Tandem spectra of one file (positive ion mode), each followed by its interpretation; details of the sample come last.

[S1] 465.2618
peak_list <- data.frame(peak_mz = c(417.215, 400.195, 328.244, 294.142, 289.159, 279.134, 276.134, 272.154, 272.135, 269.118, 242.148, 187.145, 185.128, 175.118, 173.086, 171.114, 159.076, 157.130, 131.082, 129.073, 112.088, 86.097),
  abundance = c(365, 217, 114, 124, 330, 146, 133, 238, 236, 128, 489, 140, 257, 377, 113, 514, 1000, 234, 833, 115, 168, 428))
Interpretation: Fragments with one fitting formula: 159.076 C6H11N2O3+, 86.097 C5H12N+. Commonly read as 86.097 (leucine or isoleucine immonium), though other structures fit. No formula scored well. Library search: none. RT 198 s.

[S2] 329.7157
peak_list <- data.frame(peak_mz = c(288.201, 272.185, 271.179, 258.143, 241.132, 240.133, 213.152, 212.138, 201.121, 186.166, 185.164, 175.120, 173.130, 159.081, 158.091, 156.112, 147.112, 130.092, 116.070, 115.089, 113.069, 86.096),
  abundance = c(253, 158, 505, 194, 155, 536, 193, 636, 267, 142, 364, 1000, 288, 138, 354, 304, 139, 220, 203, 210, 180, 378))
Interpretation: Fragments with one fitting formula: 116.070 C5H10NO2+, 86.096 C5H12N+. Commonly read as 86.096 (leucine or isoleucine immonium), though other structures fit. No formula scored well. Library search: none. RT 190 s.

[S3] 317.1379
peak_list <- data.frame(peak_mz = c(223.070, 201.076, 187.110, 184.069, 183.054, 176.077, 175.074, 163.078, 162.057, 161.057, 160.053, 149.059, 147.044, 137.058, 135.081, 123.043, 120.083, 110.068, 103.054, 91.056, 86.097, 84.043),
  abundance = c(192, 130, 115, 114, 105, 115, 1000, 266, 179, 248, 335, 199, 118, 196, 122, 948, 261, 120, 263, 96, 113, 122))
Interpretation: Fragments with one fitting formula: 135.081 C9H11O+, 103.054 C8H7+, 86.097 C5H12N+. No formula scored well. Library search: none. RT 197 s.

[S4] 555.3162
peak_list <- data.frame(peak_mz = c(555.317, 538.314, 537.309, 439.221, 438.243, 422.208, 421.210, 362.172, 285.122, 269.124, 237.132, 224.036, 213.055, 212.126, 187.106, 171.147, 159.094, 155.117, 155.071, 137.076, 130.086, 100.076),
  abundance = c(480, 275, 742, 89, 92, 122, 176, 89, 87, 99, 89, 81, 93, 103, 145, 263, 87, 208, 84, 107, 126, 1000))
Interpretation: Fragments with one fitting formula: 100.076 C5H10NO+. No formula scored well. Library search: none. RT 194 s.

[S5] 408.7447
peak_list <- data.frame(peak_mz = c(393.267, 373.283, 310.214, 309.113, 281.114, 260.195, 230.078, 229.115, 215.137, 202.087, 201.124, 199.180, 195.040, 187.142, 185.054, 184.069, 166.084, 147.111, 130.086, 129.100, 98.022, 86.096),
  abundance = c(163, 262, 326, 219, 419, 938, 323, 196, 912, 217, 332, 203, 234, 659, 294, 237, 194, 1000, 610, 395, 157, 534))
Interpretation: Fragments with one fitting formula: 86.096 C5H12N+. Commonly read as 86.096 (leucine or isoleucine immonium), though other structures fit. No formula scored well. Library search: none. RT 215 s.

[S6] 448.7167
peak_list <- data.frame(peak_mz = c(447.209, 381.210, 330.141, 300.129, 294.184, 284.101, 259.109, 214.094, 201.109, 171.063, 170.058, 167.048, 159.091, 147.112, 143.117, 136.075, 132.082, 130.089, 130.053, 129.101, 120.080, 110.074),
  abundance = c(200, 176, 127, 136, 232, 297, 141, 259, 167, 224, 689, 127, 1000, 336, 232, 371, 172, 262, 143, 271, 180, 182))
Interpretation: Fragments with one fitting formula: 159.091 C10H11N2+, 147.112 C6H15N2O2+. Commonly read as 159.091 (tryptophan immonium), though other structures fit. No formula scored well. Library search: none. RT 198 s.

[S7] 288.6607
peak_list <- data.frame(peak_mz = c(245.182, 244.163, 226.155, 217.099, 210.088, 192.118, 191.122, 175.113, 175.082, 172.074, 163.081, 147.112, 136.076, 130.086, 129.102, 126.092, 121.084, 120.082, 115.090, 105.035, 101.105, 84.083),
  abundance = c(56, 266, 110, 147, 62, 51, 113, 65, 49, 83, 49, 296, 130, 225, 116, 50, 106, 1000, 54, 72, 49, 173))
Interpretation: No formula scored well. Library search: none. RT 158 s.

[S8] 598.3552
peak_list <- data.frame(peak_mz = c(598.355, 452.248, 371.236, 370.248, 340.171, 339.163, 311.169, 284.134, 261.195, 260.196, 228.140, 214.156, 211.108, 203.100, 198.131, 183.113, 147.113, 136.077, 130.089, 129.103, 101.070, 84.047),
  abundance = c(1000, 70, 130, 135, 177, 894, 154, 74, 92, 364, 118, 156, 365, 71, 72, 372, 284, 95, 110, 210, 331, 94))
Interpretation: Likely formula C27H47N7O8 ([M+H]+, ion C27H48N7O8+). Class: Polypeptides. This scan alone may not settle the call. Estimated probability 0.92. RT 187 s.
Peaks: 101.070 = C4H9N2O+ | 129.103 = C6H13N2O+ | 147.113 = C6H15N2O2+ | 183.113 = C9H15N2O2+ | 211.108 = C10H15N2O3+ | 260.196 = C12H26N3O3+ | 261.195 = C16H25N2O+ | 339.163 = C10H23N6O7+ | 370.248 = C22H32N3O2+ | 598.355 = precursor
Ranked candidates for C27H47N7O8 [M+H]+: 0.07 CC(C)CC(NC(=O)C(CCC(N)=O)NC(=O)C(NC(=O)C1CCC(=O)N1)C(C)C)C(=O)NC(CCCCN)C(=O)O (in silico) | 0.04 CCC(C)C(NC(=O)C(CCC(N)=O)NC(=O)C(NC(=O)C1CCC(=O)N1)C(C)C)C(=O)NC(CCCCN)C(=O)O (in silico) | 0.89 not listed

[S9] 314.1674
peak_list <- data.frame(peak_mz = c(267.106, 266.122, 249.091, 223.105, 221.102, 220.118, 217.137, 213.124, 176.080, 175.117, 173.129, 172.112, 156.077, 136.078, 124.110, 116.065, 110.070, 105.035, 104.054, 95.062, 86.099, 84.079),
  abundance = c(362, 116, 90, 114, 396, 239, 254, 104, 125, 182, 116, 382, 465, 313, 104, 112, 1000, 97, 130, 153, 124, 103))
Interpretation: Mass differences fit C3H9NO2 to 223.105. Fragments with one fitting formula: 172.112 C12H14N+. No formula scored well. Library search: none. RT 162 s.

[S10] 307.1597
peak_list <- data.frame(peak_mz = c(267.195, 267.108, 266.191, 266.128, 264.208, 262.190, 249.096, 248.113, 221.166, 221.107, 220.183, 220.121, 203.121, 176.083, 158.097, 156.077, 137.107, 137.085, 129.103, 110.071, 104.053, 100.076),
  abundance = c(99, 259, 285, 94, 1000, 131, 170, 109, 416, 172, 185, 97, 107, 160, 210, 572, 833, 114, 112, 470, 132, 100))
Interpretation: Fragments with one fitting formula: 137.107 C8H13N2+, 129.103 C6H13N2O+, 100.076 C5H10NO+. No formula scored well. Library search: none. RT 151 s.

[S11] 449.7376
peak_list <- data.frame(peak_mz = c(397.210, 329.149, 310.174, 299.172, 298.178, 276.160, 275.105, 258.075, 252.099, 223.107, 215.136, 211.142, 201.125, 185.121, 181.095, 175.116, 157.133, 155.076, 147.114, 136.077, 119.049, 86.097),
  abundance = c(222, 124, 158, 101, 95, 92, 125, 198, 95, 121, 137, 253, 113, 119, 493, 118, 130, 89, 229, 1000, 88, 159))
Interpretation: Fragments with one fitting formula: 86.097 C5H12N+. Commonly read as 86.097 (leucine or isoleucine immonium), though other structures fit. No formula scored well. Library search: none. RT 194 s.

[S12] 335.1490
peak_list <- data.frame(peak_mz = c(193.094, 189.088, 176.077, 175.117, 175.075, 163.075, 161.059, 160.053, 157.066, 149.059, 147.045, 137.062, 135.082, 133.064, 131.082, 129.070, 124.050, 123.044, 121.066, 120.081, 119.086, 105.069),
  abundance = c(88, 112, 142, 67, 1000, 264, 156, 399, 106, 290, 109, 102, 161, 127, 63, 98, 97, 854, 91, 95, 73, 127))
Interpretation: Likely formula C18H22O6 ([M+H]+, ion C18H23O6+). This scan alone may not settle the call. Estimated probability 0.72. RT 197 s.
Peaks: 105.069 = C8H9+ | 119.086 = C9H11+ | 123.044 = C7H7O2+ | 129.070 = C10H9+ | 133.064 = C9H9O+ | 149.059 = C9H9O2+ loss of C9H14O4 | 163.075 = C10H11O2+ loss of C8H12O4 | 175.075 = C11H11O2+ loss of C7H12O4

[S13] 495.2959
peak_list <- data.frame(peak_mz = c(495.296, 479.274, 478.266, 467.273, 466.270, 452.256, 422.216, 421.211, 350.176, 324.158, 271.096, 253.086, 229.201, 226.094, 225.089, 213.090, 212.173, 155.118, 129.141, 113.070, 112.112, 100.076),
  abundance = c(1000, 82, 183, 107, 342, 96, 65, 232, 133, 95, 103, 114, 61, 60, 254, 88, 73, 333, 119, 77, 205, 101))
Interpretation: Likely formula C28H38N4O4 ([M+H]+, ion C28H39N4O4+). Class: Macrolactams. Estimated probability 0.74. RT 201 s.
Peaks: 100.076 = C5H10NO+ | 112.112 = C7H14N+ | 113.070 = C5H9N2O+ | 155.118 = C8H15N2O+ | 213.090 = C14H13O2+ | 229.201 = C11H25N4O+ | 253.086 = C16H13O3+ | 324.158 = C20H22NO3+ loss of C8H17N3O | 350.176 = C22H24NO3+ loss of C6H15N3O | 421.211 = C25H29N2O4+ loss of C3H10N2 | 452.256 = C26H34N3O4+ loss of C2H5N | 466.270 = C27H36N3O4+ loss of CH3N | 478.266 = C28H36N3O4+ loss of NH3 | 495.296 = precursor
Ranked candidates for C28H38N4O4 [M+H]+: 0.17 O=C1CC2NCCCNCCCCN(CCCN1)C(=O)CCc1ccc(O)c(c1)Oc1ccc2cc1 (in silico) | 0.83 not listed

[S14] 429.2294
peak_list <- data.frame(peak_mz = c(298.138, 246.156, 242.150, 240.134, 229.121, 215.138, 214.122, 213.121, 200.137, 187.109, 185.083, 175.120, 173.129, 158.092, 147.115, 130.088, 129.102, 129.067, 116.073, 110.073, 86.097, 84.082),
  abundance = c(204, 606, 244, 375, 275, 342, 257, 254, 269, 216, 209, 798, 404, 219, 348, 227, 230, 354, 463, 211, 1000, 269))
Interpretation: Fragments with one fitting formula: 158.092 C6H12N3O2+, 129.102 C6H13N2O+, 86.097 C5H12N+. Commonly read as 86.097 (leucine or isoleucine immonium), though other structures fit. No formula scored well. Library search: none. RT 165 s.

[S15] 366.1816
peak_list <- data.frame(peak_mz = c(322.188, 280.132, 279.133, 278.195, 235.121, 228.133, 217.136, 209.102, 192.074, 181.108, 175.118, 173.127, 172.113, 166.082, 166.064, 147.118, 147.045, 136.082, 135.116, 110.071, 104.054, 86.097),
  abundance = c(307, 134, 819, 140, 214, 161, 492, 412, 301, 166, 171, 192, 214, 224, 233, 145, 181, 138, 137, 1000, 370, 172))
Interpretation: Fragments with one fitting formula: 172.113 C12H14N+, 135.116 C10H15+, 86.097 C5H12N+. Commonly read as 86.097 (leucine or isoleucine immonium), though other structures fit. No formula scored well. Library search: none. RT 200 s.

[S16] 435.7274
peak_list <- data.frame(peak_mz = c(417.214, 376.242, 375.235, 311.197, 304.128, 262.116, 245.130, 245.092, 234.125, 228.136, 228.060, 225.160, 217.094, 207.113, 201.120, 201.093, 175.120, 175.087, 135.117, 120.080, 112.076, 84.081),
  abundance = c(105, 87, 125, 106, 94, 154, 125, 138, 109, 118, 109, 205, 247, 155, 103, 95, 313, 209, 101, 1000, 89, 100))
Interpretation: Fragments with one fitting formula: 135.117 C10H15+, 120.080 C8H10N+, 84.081 C5H10N+. Commonly read as 120.080 (phenylalanine immonium), though other structures fit. No formula scored well. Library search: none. RT 212 s.

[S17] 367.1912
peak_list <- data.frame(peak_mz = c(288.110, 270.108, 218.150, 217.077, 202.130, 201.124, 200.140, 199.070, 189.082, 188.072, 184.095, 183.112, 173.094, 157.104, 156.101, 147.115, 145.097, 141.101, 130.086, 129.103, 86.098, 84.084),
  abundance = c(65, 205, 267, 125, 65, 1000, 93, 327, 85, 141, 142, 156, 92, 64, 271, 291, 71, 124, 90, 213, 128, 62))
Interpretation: Fragments with one fitting formula: 145.097 C6H13N2O2+, 129.103 C6H13N2O+. No formula scored well. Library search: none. RT 146 s.

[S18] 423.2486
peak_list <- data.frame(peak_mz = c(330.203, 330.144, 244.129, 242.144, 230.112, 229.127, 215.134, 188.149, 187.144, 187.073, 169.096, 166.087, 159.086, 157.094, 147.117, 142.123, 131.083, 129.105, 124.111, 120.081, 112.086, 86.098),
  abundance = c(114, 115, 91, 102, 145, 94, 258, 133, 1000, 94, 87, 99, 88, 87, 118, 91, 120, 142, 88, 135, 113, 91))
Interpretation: Fragments with one fitting formula: 147.117 C11H15+, 142.123 C8H16NO+, 124.111 C8H14N+, 120.081 C8H10N+, 112.086 C5H10N3+. No formula scored well. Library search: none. RT 180 s.

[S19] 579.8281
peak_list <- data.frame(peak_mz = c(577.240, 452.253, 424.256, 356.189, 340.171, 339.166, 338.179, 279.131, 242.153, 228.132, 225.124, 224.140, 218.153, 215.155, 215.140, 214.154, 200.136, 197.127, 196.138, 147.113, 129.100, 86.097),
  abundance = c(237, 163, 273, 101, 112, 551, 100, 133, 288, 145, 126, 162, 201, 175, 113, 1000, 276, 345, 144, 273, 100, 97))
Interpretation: Fragments with one fitting formula: 86.097 C5H12N+. No formula scored well. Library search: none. RT 205 s.

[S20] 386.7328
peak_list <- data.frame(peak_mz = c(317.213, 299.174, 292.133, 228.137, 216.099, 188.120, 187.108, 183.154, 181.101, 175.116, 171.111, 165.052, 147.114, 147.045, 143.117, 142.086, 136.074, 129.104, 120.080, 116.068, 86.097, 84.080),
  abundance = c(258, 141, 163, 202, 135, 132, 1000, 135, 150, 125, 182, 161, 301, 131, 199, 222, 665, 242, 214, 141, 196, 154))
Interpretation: Fragments with one fitting formula: 120.080 C8H10N+, 86.097 C5H12N+, 84.080 C5H10N+. Commonly read as 120.080 (phenylalanine immonium), 86.097 (leucine or isoleucine immonium), 84.080 (lysine or pipecolate immonium), though other structures fit. No formula scored well. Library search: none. RT 210 s.

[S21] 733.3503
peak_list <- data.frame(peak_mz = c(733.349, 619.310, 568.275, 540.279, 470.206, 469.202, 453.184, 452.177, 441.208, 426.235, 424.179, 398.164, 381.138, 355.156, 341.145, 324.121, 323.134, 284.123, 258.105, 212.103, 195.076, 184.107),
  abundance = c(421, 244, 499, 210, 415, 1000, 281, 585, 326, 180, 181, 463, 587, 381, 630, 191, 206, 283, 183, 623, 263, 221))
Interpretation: Ion formula probably C33H49N8O11+. Estimated probability 0.70. RT 213 s.
Peaks: 184.107 = C8H14N3O2+ | 195.076 = C9H11N2O3+ | 212.103 = C9H14N3O3+ | 284.123 = C12H18N3O5+ | 452.177 = C19H26N5O8+ | 733.349 = precursor
Ranked candidates for C33H48N8O11 [M+H]+: 0.10 CC(NC(=O)CNC(=O)C(CCC(=O)O)NC(=O)C1CCCN1C(=O)C(N)CC(N)=O)C(=O)NC(C(=O)NC(Cc1ccccc1)C(=O)O)C(C)C (in silico) | 0.90 not listed

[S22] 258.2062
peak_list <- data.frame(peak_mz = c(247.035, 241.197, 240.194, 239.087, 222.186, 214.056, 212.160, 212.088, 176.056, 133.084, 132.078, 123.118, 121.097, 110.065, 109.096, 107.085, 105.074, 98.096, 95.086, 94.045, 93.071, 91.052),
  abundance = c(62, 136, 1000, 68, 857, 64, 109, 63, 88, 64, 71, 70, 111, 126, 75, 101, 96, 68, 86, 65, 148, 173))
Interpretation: Likely formula C14H27NO3 ([M+H]+, ion C14H28NO3+). Estimated probability 0.77. RT 204 s.
Peaks: 95.086 = C7H11+ loss of C7H17NO3 | 98.096 = C6H12N+ loss of C8H16O3 | 107.085 = C8H11+ loss of C6H17NO3 | 222.186 = C14H24NO+ loss of 2 H2O | 240.194 = C14H26NO2+ loss of H2O

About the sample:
Organism or sample type: Mus musculus
Acquired on: maXis
Study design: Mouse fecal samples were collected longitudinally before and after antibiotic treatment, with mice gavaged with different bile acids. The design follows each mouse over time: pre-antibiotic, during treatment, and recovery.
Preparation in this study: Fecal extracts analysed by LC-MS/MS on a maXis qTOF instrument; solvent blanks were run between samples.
This injection: time: before antibiotics; treatment: antibiotics (ampicillin, vancomycin, neomycin, metronidazole) and bile acid gavage; method: maXis qTOF, LC-MS/MS; material: feces
Study: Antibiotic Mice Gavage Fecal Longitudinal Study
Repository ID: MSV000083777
